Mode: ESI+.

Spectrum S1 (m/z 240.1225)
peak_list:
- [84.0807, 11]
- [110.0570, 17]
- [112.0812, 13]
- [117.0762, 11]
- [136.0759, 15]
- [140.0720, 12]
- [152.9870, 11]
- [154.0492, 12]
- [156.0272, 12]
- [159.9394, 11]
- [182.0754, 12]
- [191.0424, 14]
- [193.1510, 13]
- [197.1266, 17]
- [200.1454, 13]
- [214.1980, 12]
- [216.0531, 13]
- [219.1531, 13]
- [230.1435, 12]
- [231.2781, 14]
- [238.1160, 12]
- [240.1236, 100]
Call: Ion formula probably C12H18NO4+. This scan alone may not settle the call. It comes off at 121 s.

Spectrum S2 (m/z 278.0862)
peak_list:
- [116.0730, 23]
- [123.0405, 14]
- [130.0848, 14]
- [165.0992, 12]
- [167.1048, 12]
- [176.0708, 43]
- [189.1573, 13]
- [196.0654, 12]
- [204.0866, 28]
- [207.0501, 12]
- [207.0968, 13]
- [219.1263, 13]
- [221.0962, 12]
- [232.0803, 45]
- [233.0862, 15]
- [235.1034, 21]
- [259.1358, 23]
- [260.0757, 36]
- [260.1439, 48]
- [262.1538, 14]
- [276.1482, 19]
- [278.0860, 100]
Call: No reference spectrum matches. No confident formula. Precursor loses H2O to 260.0757, CH2O2 to 232.0803, C2H2O3 to 204.0866. It comes off at 105 s.

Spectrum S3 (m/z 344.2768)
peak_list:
- [98.0927, 8]
- [99.0429, 8, "C5H7O2+"]
- [125.0816, 10]
- [130.0947, 8]
- [149.1345, 8]
- [172.1264, 7]
- [173.1254, 12]
- [217.1911, 10]
- [222.1111, 7]
- [229.0733, 8]
- [241.1478, 11]
- [249.2155, 10]
- [278.2399, 19]
- [301.1313, 10]
- [305.2502, 8]
- [308.2589, 100, "C19H34NO2+"]
- [309.2283, 9]
- [309.2641, 11]
- [314.7109, 8]
- [318.8239, 8]
- [325.2287, 8]
- [326.2667, 57, "C19H36NO3+"]
Call: Ion formula probably C19H38NO4+. It comes off at 247 s.

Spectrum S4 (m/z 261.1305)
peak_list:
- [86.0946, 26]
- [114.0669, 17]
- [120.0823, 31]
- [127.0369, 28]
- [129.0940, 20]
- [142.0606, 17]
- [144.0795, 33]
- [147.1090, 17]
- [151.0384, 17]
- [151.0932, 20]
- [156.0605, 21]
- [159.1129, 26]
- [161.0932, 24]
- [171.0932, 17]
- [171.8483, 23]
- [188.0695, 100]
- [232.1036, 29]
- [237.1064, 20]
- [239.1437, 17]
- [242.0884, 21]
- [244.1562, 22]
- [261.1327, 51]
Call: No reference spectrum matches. No confident formula. By mass alone: 86.0946 C5H12N+. It comes off at 122 s.

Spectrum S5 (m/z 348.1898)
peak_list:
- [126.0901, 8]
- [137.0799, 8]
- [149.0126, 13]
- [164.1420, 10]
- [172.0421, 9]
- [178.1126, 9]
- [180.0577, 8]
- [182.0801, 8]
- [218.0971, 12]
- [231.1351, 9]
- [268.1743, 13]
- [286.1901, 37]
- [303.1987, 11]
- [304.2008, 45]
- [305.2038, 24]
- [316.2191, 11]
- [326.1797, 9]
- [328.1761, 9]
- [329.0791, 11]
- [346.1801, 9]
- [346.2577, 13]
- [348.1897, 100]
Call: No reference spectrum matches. No confident formula. Precursor loses CO2 to 304.2008. It comes off at 198 s.

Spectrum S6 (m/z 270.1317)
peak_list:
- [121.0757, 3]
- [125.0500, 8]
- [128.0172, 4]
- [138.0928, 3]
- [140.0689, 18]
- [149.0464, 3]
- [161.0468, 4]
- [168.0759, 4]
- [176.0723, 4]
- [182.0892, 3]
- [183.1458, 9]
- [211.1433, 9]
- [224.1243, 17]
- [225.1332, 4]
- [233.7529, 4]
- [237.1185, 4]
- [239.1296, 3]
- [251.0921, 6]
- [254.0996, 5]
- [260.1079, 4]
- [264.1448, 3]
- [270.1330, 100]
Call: Ion formula probably C13H20NO5+. This scan alone may not settle the call. It comes off at 115 s.

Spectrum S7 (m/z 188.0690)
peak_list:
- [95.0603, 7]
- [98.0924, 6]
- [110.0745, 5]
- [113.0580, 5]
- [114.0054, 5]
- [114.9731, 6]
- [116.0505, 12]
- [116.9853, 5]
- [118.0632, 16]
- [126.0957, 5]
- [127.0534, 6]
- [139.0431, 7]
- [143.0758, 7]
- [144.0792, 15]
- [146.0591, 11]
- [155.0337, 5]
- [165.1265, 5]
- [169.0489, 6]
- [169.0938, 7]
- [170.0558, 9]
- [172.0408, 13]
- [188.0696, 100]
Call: Ion formula probably C11H10NO2+. It comes off at 116 s.

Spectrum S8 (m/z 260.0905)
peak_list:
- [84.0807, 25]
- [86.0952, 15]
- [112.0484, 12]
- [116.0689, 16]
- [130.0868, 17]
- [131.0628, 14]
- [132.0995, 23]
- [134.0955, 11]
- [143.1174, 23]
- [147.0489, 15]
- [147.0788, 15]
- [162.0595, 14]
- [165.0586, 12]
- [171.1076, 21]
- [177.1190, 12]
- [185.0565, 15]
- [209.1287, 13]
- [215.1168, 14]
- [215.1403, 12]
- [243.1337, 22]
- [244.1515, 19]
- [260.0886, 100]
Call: Ion formula probably C12H15NNaO4+. This ion alone may not settle the call. It comes off at 104 s.

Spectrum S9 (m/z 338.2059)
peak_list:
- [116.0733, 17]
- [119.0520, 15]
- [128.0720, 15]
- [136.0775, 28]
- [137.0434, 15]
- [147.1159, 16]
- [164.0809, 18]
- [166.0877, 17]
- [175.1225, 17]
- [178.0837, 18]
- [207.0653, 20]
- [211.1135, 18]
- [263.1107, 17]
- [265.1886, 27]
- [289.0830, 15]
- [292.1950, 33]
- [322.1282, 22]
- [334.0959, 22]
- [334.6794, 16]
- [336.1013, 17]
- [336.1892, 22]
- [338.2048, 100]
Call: Composition C15H29N3NaO4+; not identified further. This ion alone may not settle the call. It comes off at 136 s.

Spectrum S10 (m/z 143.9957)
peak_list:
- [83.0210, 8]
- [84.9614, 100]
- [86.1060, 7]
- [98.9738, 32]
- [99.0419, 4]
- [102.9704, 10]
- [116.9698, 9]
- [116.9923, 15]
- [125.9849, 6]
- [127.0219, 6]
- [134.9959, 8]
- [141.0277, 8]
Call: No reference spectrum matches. No confident formula. Precursor loses CH3NO to 98.9738. It comes off at 80 s.

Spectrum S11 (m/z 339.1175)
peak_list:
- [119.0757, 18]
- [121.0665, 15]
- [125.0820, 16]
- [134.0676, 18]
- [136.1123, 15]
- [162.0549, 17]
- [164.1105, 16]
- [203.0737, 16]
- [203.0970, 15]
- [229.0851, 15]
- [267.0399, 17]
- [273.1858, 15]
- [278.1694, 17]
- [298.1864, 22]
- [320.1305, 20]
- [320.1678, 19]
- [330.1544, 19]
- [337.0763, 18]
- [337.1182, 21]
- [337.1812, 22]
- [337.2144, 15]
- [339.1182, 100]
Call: Ion formula probably C18H20NaO5+. This ion alone may not settle the call. Much of the strong signal is not assigned to this ion. It comes off at 197 s.

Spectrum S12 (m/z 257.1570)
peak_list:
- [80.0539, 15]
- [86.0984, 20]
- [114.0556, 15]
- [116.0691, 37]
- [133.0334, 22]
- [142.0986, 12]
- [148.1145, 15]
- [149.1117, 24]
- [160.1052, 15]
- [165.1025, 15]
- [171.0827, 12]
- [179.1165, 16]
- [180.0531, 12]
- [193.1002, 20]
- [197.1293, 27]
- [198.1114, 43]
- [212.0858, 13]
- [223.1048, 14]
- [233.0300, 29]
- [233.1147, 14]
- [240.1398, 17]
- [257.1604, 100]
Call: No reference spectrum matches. No confident formula. By mass alone: 116.0691 C5H10NO2+. It comes off at 110 s.

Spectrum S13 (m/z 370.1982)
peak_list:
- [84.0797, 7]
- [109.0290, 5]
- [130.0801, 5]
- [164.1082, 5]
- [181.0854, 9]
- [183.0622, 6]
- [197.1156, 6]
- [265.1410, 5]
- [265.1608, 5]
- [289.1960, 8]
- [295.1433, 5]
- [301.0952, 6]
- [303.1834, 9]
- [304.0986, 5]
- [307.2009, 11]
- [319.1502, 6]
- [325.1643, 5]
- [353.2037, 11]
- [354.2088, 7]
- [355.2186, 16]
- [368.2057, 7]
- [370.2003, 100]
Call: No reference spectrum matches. No confident formula. By mass alone: 84.0797 C5H10N+. It comes off at 169 s.

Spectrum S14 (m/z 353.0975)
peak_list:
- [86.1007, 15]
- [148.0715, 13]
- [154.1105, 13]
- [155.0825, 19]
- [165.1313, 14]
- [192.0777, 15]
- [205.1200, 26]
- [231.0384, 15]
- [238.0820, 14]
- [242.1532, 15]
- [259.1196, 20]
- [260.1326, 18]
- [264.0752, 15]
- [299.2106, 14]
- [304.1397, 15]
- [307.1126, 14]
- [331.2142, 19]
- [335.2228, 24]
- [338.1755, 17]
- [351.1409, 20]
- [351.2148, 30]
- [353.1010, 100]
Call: Ion formula probably C18H18NaO6+. This ion alone may not settle the call. Much of the strong signal is not assigned to this ion. It comes off at 207 s.

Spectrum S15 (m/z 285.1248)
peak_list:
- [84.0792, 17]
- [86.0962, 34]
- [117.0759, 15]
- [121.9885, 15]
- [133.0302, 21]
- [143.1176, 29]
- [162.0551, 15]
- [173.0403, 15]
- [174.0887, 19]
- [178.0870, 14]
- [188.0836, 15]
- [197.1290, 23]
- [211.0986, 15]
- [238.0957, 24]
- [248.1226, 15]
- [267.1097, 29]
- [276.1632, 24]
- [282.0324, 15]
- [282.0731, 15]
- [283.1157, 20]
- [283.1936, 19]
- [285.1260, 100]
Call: Ion formula probably C11H22N2NaO3S+. This ion alone may not settle the call. It comes off at 132 s.

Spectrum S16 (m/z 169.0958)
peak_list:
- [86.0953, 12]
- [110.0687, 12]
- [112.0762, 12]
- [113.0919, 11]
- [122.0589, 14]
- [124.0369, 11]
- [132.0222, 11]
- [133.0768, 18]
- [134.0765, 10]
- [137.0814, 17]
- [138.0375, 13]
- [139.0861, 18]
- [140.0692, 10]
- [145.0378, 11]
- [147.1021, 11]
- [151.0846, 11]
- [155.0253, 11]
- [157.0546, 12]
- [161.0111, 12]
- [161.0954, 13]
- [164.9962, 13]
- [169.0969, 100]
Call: Composition C8H13N2O2+; not identified further. This scan alone may not settle the call. It comes off at 104 s.

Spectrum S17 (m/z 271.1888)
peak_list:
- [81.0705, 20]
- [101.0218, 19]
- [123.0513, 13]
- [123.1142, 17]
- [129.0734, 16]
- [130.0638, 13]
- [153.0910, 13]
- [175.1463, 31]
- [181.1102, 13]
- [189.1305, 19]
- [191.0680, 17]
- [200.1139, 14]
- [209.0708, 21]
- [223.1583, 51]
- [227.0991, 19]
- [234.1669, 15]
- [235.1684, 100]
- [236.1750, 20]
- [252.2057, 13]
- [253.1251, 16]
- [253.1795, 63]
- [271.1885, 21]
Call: Ion formula probably C15H27O4+. This scan alone may not settle the call. It comes off at 181 s.

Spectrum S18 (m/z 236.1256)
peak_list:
- [108.0442, 13, "C6H6NO+"]
- [118.0631, 13]
- [119.0736, 18]
- [120.0798, 30, "C8H10N+"]
- [125.0918, 10]
- [144.0791, 18, "C10H10N+"]
- [145.0645, 10, "C10H9O+"]
- [148.0741, 12, "C9H10NO+"]
- [158.0593, 11, "C10H8NO+"]
- [166.0834, 18]
- [166.1346, 12]
- [175.1214, 12]
- [179.1184, 13]
- [187.0820, 11]
- [190.1223, 97, "C12H16NO+"]
- [191.1236, 25]
- [193.0127, 11]
- [193.0775, 15]
- [193.1403, 13]
- [194.1213, 25]
- [214.1237, 15]
- [236.1267, 100, "precursor"]
Call: Ion formula probably C13H18NO3+. This scan alone may not settle the call. It comes off at 113 s.

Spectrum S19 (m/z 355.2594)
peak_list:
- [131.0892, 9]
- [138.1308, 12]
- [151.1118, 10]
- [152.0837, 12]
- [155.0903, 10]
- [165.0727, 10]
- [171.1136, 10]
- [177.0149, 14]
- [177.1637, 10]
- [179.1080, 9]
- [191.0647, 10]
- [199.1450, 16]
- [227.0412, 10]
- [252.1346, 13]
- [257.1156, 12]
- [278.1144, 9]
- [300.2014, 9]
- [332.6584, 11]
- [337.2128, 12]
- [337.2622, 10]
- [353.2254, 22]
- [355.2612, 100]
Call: Ion formula probably C24H35O2+. This scan alone may not settle the call. Much of the strong signal is not assigned to this ion. It comes off at 268 s.

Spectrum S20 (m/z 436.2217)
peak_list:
- [81.0716, 12]
- [109.0659, 14, "C7H9O+"]
- [114.0676, 15]
- [118.0413, 19]
- [147.0432, 44, "C9H7O2+"]
- [213.1266, 15, "C15H17O+"]
- [231.1618, 13]
- [237.1023, 15, "C15H13N2O+"]
- [271.0561, 18]
- [272.0607, 13]
- [273.0717, 18]
- [283.0592, 14]
- [309.1653, 12, "C24H21+"]
- [331.1197, 14]
- [343.1674, 13]
- [346.1803, 13, "C23H24NO2+"]
- [348.1229, 34, "C21H18NO4+"]
- [348.1736, 13, "C21H22N3O2+"]
- [434.1563, 16]
- [434.1831, 18]
- [434.2287, 34]
- [436.2242, 100, "precursor"]
Call: Ion formula probably C25H30N3O4+. This scan alone may not settle the call. It comes off at 181 s.

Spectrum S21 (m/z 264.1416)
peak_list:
- [88.0367, 9]
- [111.0780, 10]
- [122.0731, 9]
- [123.0677, 10]
- [128.9879, 10]
- [132.1019, 22, "C6H14NO2+"]
- [139.0258, 12]
- [147.0445, 8, "C9H7O2+"]
- [164.0240, 12]
- [164.0625, 13]
- [183.0444, 11]
- [191.0060, 13]
- [193.9950, 12]
- [200.1262, 32, "C10H18NO3+"]
- [205.0095, 9]
- [207.0113, 9]
- [218.1337, 14]
- [222.0804, 13]
- [228.1235, 19, "C11H18NO4+"]
- [246.1326, 100, "C11H20NO5+"]
- [247.1316, 11]
- [252.9932, 9]
Call: Ion formula probably C11H22NO6+. This scan alone may not settle the call. It comes off at 37 s.

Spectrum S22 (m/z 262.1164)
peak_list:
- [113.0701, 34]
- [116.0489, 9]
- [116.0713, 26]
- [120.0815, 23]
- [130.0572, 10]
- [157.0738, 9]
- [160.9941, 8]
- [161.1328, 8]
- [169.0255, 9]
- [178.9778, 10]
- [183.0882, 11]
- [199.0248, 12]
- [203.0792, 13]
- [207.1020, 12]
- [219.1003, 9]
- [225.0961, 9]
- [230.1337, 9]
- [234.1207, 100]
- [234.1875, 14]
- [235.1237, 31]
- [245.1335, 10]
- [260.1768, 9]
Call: Ion formula probably C13H16N3O3+. This scan alone may not settle the call. It comes off at 138 s.

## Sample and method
Source: Mus musculus
Mass spectrometer: maXis
Preparation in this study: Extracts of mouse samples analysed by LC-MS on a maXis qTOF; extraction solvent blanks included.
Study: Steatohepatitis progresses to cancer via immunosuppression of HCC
Tags: HCC, NAFLD, NASH
Accession: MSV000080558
